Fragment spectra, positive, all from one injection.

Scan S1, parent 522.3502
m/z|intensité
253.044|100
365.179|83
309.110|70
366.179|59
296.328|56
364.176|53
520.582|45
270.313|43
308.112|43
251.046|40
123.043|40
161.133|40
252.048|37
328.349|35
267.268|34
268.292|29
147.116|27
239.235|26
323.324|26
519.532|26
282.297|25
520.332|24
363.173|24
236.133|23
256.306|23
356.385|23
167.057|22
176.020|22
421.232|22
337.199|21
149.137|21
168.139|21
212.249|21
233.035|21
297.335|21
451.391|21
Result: Fragments with one fitting formula: 168.139 C10H18NO+, 161.133 C12H17+. No confident formula. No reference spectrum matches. Retention 531 s.

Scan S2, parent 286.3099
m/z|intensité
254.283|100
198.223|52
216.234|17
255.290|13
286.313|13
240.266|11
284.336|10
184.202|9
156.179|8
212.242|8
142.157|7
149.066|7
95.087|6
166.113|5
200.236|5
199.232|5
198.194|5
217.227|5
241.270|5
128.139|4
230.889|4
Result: Ion formula C18H40NO+; adduct and structure open. A better scan would help confirm this. Retention 549 s.

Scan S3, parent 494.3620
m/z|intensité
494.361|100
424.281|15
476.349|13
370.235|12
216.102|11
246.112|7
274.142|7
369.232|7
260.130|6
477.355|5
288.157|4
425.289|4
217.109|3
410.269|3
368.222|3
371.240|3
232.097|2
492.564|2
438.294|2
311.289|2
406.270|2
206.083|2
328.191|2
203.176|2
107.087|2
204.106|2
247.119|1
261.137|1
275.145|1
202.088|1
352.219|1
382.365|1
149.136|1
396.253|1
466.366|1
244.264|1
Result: Candidate ion formulas, none certain: C25H53NO6P+ (score 0.58, explains 76%). The first would be C25H52NO6P as [M+H]+. Assuming C25H53NO6P+: assigned ions: 476.349 C25H51NO5P+, 466.366 C24H53NO5P+, 424.281 C20H43NO6P+, 410.269 C19H41NO6P+, 396.253 C18H39NO6P+, 370.235 C16H37NO6P+, 368.222 C16H35NO6P+, 328.191 C13H31NO6P+, 288.157 C10H27NO6P+, 274.142 C9H25NO6P+, 244.264 C15H34NO+, 107.087 C8H11+. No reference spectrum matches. Retention 516 s.

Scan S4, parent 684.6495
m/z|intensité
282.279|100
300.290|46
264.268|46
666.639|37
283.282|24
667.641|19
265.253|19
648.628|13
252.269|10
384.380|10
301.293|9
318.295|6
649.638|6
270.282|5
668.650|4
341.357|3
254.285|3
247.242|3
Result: A weak lead: Cer 42:0;O4, C42H85NO5, [M+H]+. (p = 0.53). Retention 549 s.
Peaks:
666.639 = C42H84NO4+ loss of H2O
648.628 = C42H82NO3+ loss of 2 H2O
300.290 = C18H38NO2+
282.279 = C18H36NO+
270.282 = C17H36NO+
265.253 = C18H33O+
264.268 = C18H34N+
252.269 = C17H34N+

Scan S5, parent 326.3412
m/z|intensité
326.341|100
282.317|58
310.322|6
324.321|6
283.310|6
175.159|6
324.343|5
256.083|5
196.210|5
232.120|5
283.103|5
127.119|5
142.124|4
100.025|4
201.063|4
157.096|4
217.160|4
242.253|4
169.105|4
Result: Best ion formula, uncertain: C21H44NO+. (p = 0.81). Retention 545 s.
Peaks:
326.341 = C21H44NO+ precursor
282.317 = C19H40N+ loss of C2H4O
142.124 = C8H16NO+ loss of C13H28

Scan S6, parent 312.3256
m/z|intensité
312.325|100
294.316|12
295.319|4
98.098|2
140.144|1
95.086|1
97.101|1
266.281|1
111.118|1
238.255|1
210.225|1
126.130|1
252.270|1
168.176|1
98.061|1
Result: C20H42NO+; most likely C20H41NO as [M+H]+. No structure assigned. (p = 0.88). Retention 539 s.
Peaks:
312.325 = C20H42NO+ precursor
294.316 = C20H40N+ loss of H2O
252.270 = C17H34N+ loss of C3H8O
238.255 = C16H32N+ loss of C4H10O
168.176 = C11H22N+ loss of C9H20O
140.144 = C9H18N+ loss of C11H24O
111.118 = C8H15+
98.098 = C6H12N+
97.101 = C7H13+
95.086 = C7H11+

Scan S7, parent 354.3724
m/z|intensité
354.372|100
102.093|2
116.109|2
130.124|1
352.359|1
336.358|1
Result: Best ion formula, uncertain: C23H48NO+. A better scan would help confirm this. Retention 543 s.

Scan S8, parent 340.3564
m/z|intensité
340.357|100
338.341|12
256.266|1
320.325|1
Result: Ion formula C22H46NO+; adduct and structure open. Retention 548 s.

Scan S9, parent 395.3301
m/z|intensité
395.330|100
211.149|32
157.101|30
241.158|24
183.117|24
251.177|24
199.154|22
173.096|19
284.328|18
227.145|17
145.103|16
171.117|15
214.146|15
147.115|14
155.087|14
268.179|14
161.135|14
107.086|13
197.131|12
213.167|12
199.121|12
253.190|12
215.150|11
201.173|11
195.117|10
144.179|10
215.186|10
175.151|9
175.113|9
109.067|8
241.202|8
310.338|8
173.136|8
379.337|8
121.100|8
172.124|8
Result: Best ion formula, uncertain: C28H43O+. Retention 550 s.

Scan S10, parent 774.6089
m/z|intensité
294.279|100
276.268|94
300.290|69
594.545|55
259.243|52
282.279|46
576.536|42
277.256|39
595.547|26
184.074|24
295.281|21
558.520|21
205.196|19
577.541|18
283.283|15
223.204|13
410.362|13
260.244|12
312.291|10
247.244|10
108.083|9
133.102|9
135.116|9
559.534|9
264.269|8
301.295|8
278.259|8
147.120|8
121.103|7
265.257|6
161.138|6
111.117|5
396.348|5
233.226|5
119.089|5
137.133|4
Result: Probably HexCer 37:1;O4, C43H83NO10, as [M+H]+. (p = 0.89). Retention 515 s.
Peaks:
594.545 = C37H72NO4+ loss of C6H12O6
576.536 = C37H70NO3+ loss of C6H14O7
410.362 = C25H48NO3+
396.348 = C24H46NO3+
312.291 = C19H38NO2+
300.290 = C18H38NO2+
294.279 = C19H36NO+
282.279 = C18H36NO+
276.268 = C19H34N+
264.269 = C18H34N+
259.243 = C19H31+
247.244 = C18H31+
233.226 = C17H29+
205.196 = C15H25+
184.074 = C9H12O4+•
137.133 = C10H17+
133.102 = C10H13+
121.103 = C9H13+
111.117 = C8H15+

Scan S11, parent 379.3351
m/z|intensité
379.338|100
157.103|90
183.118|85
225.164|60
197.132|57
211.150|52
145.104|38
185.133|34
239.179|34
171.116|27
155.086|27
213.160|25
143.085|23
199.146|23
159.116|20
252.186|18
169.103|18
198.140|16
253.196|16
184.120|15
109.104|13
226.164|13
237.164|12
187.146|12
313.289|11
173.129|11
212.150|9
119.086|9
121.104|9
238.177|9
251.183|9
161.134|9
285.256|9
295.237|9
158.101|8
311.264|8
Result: C28H43+; most likely C28H46O2 as [M+H-2H2O]+. No structure assigned. Likely class: Steroids and steroid derivatives. (p = 0.80). Retention 548 s.
Peaks:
379.338 = C28H43+ precursor
313.289 = C23H37+ loss of C5H6
253.196 = C19H25+ loss of C9H18
239.179 = C18H23+ loss of C10H20
237.164 = C18H21+ loss of C10H22
225.164 = C17H21+ loss of C11H22
211.150 = C16H19+ loss of C12H24
198.140 = C15H18+•
197.132 = C15H17+ loss of C13H26
185.133 = C14H17+ loss of C14H26
183.118 = C14H15+ loss of C14H28
169.103 = C13H13+
155.086 = C12H11+
119.086 = C9H11+

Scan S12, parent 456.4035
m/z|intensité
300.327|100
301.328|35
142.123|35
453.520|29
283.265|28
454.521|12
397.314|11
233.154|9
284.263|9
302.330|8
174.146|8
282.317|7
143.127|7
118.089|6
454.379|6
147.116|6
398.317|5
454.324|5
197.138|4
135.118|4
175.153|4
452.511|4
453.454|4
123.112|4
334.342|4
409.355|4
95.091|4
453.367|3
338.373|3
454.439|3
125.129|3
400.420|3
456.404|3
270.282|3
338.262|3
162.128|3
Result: Best ion formula, uncertain: C27H54NO4+. A better scan would help confirm this. (p = 0.89). Retention 523 s.
Peaks:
456.404 = C27H54NO4+ precursor
300.327 = C19H42NO+ loss of C8H12O3
283.265 = C18H35O2+ loss of C9H19NO2
282.317 = C19H40N+ loss of C8H14O4
233.154 = C15H21O2+
142.123 = C8H16NO+
135.118 = C10H15+

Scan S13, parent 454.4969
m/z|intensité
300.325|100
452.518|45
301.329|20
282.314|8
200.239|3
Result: Best ion formula, uncertain: C30H64NO+. (p = 0.81). Retention 540 s.
Peaks:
300.325 = C19H42NO+ loss of C11H22

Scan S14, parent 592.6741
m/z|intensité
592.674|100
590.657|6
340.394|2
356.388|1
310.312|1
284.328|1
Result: Ion formula C41H86N+; adduct and structure open. A better scan would help confirm this. Retention 537 s.

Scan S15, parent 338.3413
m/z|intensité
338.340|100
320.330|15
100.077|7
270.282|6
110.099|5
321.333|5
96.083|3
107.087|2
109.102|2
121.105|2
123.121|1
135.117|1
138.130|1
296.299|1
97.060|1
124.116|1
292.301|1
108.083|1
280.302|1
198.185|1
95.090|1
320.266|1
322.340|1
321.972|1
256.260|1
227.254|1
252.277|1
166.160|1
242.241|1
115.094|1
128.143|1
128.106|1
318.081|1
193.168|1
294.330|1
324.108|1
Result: Ion formula C22H44NO+; adduct and structure open. A better scan would help confirm this. (p = 0.92). Retention 543 s.
Peaks:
338.340 = C22H44NO+ precursor
320.330 = C22H42N+ loss of H2O
292.301 = C20H38N+ loss of C2H6O
280.302 = C19H38N+ loss of C3H6O
270.282 = C17H36NO+ loss of C5H8
198.185 = C12H24NO+ loss of C10H20
166.160 = C11H20N+ loss of C11H24O
135.117 = C10H15+
128.143 = C8H18N+
109.102 = C8H13+
100.077 = C5H10NO+

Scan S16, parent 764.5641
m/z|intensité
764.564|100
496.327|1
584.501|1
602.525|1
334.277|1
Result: Probably HexCer 36:2;O3, C42H79NO9, as [M+Na]+. A better scan would help confirm this. (p = 0.77). Retention 541 s.
Peaks:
764.564 = C42H79NNaO9+ precursor
584.501 = C36H67NNaO3+ loss of C6H12O6
334.277 = C21H36NO2+

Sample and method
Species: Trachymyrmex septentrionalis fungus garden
Mass spectrometer: maXis
Material: fungus garden
Method: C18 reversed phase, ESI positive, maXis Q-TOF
Extract: dichloromethane:methanol 2:1
Study: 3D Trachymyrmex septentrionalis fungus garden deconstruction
